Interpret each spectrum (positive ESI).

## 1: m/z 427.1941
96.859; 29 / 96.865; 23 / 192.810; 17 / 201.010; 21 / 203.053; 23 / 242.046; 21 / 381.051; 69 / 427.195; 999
Composition C19H32NaO9+; not identified further. This ion alone may not settle the call.

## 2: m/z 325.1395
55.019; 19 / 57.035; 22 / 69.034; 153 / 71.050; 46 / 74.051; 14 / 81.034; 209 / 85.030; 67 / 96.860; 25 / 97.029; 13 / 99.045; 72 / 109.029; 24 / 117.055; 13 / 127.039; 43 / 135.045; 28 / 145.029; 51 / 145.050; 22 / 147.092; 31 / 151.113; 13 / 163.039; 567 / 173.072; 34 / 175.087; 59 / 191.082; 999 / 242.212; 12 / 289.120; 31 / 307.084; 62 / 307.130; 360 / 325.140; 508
Likely Quinoxalinedione + 2Methyl +, Cc1cc2[nH]c(=O)c(=O)n(CC(O)C(O)C(O)CO)c2cc1C (C15H20N2O6, [M+H]+). Likely class: Diazanaphthalenes. Confidence 0.76.
Assigned peaks: m/z 69.034 C4H5O+; m/z 71.050 C4H7O+; m/z 81.034 C5H5O+; m/z 85.030 C4H5O2+; m/z 99.045 C5H7O2+; m/z 127.039 C6H7O3+; m/z 145.029 C9H5O2+; m/z 163.039 C9H7O3+; m/z 175.087 C10H11N2O+; m/z 191.082 C10H11N2O2+; m/z 307.130 C15H19N2O5+ (H2O lost); m/z 325.140 precursor
Chance of each structure for C15H20N2O6 [M+H]+: Quinoxalinedione + 2Methyl +, Cc1cc2[nH]c(=O)c(=O)n(CC(O)C(O)C(O)CO)c2cc1C (76%); something else (24%)

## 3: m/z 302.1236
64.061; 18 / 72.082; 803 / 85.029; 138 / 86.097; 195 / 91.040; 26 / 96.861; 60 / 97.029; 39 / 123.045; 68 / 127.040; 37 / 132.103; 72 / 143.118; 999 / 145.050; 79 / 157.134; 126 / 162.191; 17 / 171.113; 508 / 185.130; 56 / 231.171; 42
Best ion formula, uncertain: C13H20NO7+. The call may need more than this one scan. Some main peaks are unassigned, so the spectrum may be mixed.

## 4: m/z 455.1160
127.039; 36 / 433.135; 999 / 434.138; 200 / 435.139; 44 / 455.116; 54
Composition C18H24NaO12+; not identified further. A better scan would help confirm this. Some main peaks are unassigned, so the spectrum may be mixed.

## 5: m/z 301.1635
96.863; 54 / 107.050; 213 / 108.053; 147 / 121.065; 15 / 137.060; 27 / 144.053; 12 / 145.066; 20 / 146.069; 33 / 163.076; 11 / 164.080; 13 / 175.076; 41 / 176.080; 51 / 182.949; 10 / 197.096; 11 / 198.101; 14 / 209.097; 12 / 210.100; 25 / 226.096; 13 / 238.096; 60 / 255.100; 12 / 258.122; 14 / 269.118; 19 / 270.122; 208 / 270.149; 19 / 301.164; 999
Best ion formula, uncertain: C14H22N4NaO2+. Confidence 0.55.
Assigned peaks: m/z 107.050 C7H7O+; m/z 108.053 C3H7N3Na+; m/z 121.065 C8H9O+; m/z 137.060 C8H9O2+; m/z 144.053 C6H7N3Na+; m/z 145.066 C10H9O+; m/z 146.069 C6H9N3Na+; m/z 163.076 C10H11O2+; m/z 164.080 C6H11N3NaO+; m/z 175.076 C11H11O2+; m/z 176.080 C7H11N3NaO+; m/z 198.101 C10H13N3Na+; m/z 210.100 C11H13N3Na+ (C3H9NO2 lost); m/z 226.096 C11H13N3NaO+ (C3H9NO lost); m/z 258.122 C12H17N3NaO2+ (C2H5N lost); m/z 270.122 C13H17N3NaO2+ (CH5N lost); m/z 301.164 precursor

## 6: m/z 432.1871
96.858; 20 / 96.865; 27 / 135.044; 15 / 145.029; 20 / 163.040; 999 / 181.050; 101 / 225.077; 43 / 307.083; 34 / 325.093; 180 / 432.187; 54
Best ion formula, uncertain: C19H30NO10+. Confidence 0.61.
Assigned peaks: m/z 163.040 C9H7O3+; m/z 181.050 C9H9O4+; m/z 225.077 C11H13O5+; m/z 432.187 precursor

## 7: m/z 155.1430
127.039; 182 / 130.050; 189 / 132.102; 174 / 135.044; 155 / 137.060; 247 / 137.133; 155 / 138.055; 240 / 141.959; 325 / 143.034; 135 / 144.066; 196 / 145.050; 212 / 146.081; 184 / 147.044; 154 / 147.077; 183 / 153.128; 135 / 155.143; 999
Best ion formula, uncertain: C10H19O+. Some main peaks are unassigned, so the spectrum may be mixed.

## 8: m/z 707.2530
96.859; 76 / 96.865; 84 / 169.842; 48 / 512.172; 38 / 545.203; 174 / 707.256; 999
C32H44NaO16+; most likely C32H44O16 as [M+Na]+. No structure assigned. Confidence 0.72.
Assigned peaks: m/z 545.203 C26H34NaO11+; m/z 707.256 precursor
Chance of each structure for C32H44O16 [M+Na]+: Clemastanin B, COc1cc(CC2COC(c3ccc(OC4OC(CO)C(O)C(O)C4O)c(OC)c3)C2CO)ccc1OC1OC(CO)C(O)C(O)C1O (28%); COc1cc(CC2COC(c3ccc(OC4OC(COC5OC(CO)C(O)C(O)C5O)C(O)C(O)C4O)c(OC)c3)C2CO)ccc1O (4%); something else (68%)

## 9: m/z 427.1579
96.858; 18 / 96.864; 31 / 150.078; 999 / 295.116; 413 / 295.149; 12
Best ion formula, uncertain: C16H23N6O8+. Confidence 0.64.
Assigned peaks: m/z 150.078 C6H8N5+; m/z 295.116 C11H15N6O4+
Chance of each structure for C16H22N6O8 [M+H]+: CC(O)C(NC(=O)N(C)c1ncnc2c1ncn2C1OC(CO)C(O)C1O)C(=O)O (24%); CN(C(=O)NC1OCC(O)C1O)c1ncnc2c1ncn2C1OC(CO)C(O)C1O (5%); something else (71%)

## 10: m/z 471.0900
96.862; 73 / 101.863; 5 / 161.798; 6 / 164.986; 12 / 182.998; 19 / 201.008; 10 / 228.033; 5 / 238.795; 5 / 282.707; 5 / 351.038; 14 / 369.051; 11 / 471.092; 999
Composition C18H24KO12+; not identified further. This ion alone may not settle the call.

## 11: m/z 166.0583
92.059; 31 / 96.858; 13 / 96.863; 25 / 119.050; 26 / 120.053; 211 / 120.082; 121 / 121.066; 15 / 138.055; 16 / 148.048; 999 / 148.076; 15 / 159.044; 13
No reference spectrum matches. Candidate ion formulas, none certain: C5H9N3NaO2+ 0.14. Losses from the precursor: H2O to 148.048, CH2O2 to 120.053. Fragments with one fitting formula: 120.082 C8H10N+.

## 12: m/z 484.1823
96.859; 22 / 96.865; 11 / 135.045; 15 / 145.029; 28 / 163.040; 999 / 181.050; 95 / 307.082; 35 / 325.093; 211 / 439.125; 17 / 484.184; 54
Best ion formula, uncertain: C22H30NO11+. Confidence 0.67.
Assigned peaks: m/z 163.040 C9H7O3+; m/z 181.050 C9H9O4+; m/z 325.093 C15H17O8+; m/z 484.184 precursor

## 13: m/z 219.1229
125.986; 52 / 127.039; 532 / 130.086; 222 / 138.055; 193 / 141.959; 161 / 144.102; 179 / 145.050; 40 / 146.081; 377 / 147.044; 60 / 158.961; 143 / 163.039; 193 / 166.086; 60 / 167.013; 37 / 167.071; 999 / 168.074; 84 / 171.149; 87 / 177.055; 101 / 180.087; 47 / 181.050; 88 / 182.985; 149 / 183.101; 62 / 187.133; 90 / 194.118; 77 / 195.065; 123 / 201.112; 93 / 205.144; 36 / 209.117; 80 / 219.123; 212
Best ion formula, uncertain: C10H19O5+. Some main peaks are unassigned, so the spectrum may be mixed.

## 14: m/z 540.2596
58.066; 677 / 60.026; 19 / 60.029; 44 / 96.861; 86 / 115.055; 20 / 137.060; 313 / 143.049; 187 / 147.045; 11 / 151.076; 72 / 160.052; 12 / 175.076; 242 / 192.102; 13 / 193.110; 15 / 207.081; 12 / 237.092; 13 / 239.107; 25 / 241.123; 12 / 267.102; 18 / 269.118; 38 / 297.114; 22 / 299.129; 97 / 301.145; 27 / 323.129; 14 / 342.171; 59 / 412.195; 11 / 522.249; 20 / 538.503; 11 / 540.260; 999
Best ion formula, uncertain: C30H38NO8+. Confidence 0.53.
Assigned peaks: m/z 58.066 C3H8N+; m/z 137.060 C8H9O2+; m/z 143.049 C10H7O+; m/z 151.076 C9H11O2+; m/z 175.076 C11H11O2+; m/z 269.118 C17H17O3+; m/z 299.129 C18H19O4+; m/z 342.171 C20H24NO4+; m/z 540.260 precursor

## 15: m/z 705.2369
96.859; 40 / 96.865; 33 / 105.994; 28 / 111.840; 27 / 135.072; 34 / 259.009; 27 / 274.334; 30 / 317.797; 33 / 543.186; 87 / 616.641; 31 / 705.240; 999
[M+Na]+ of C32H42O16; a weak lead is Pinoresinol diglucoside, COc1cc(C2OCC3C(c4ccc(OC5OC(CO)C(O)C(O)C5O)c(OC)c4)OCC23)ccc1OC1OC(CO)C(O)C(O)C1O or something close to it.

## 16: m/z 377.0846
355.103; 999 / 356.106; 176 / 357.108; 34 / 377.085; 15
Composition C16H18NaO9+; not identified further. A better scan would help confirm this. Some main peaks are unassigned, so the spectrum may be mixed.

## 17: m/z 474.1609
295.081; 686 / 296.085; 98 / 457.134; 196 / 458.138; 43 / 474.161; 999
C20H28NO12+; most likely C20H24O12 as [M+NH4]+. No structure assigned. A better scan would help confirm this. Confidence 0.92.
Assigned peaks: m/z 295.081 C14H15O7+; m/z 457.134 C20H25O12+ (NH3 lost); m/z 474.161 precursor

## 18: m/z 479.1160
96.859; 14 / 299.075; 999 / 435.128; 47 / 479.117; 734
Best ion formula, uncertain: C20H24NaO12+. Confidence 0.76.
Assigned peaks: m/z 299.075 C11H16NaO8+; m/z 435.128 C19H24NaO10+ (CO2 lost); m/z 479.117 precursor

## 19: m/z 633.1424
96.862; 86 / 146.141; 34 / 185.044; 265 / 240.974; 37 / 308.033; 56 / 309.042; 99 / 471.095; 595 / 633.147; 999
Likely kaempferol 3,7-di-O-glucoside, O=c1c(OC2OC(CO)C(O)C(O)C2O)c(-c2ccc(O)cc2)oc2cc(OC3OC(CO)C(O)C(O)C3O)cc(O)c12 or a close isomer (C27H30O16, [M+Na]+). Likely class: Flavonoids. Confidence 0.74.
Assigned peaks: m/z 185.044 C6H10NaO5+; m/z 309.042 C17H9O6+; m/z 633.147 precursor
Chance of each structure for C27H30O16 [M+Na]+: kaempferol 3,7-di-O-glucoside, O=c1c(OC2OC(CO)C(O)C(O)C2O)c(-c2ccc(O)cc2)oc2cc(OC3OC(CO)C(O)C(O)C3O)cc(O)c12 (21%); Cyanidin-3,5-di-O-glucoside, [O-]c1cc(-c2[o+]c3cc(O)cc(OC4OC(CO)C(O)C(O)C4O)c3cc2OC2OC(CO)C(O)C(O)C2O)ccc1O (10%); something else (69%)
